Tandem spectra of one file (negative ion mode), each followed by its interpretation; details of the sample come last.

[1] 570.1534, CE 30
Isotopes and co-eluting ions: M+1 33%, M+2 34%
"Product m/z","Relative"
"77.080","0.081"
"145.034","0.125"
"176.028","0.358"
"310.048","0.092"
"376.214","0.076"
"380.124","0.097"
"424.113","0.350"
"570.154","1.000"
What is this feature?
Best ion formula, uncertain: C28H24ClF3N5O3-. It comes off at 13.5 min.
Possible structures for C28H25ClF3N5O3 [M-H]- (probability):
- Cc1c(Cl)cccc1NC(=O)c1cc(NC(=O)c2ccccc2C(F)(F)F)cc2[nH]c(NCC3CCCO3)nc12, p=43%
- not listed, p=57%

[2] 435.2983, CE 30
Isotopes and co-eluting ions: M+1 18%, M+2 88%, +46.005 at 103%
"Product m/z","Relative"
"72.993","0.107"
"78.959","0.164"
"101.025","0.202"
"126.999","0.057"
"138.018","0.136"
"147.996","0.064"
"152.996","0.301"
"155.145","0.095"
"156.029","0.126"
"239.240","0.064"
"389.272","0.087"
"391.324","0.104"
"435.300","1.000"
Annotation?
Candidate ion formulas, none certain: C22H44ClN2O4-, score 0.10. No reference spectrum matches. It comes off at 13.5 min.

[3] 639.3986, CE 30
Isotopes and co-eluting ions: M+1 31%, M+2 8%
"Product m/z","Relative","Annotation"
"59.014","0.194","C2H3O2-"
"65.936","0.053",""
"71.014","0.154","C3H3O2-"
"73.030","0.082","C3H5O2-"
"85.030","0.081","C4H5O2-"
"89.025","0.100","C3H5O3-"
"91.040","0.317","C3H7O3-"
"99.009","0.033",""
"101.025","0.342","C4H5O3-"
"113.025","0.186","C5H5O3-"
"116.929","0.040",""
"161.046","0.200","C6H9O5-"
"593.394","1.000",""
"594.395","0.140",""
What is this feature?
Composition C31H59O13-; not identified further. It comes off at 13.5 min.

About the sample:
Acquired on: Thermo Scientific Q Exactive Plus
MassIVE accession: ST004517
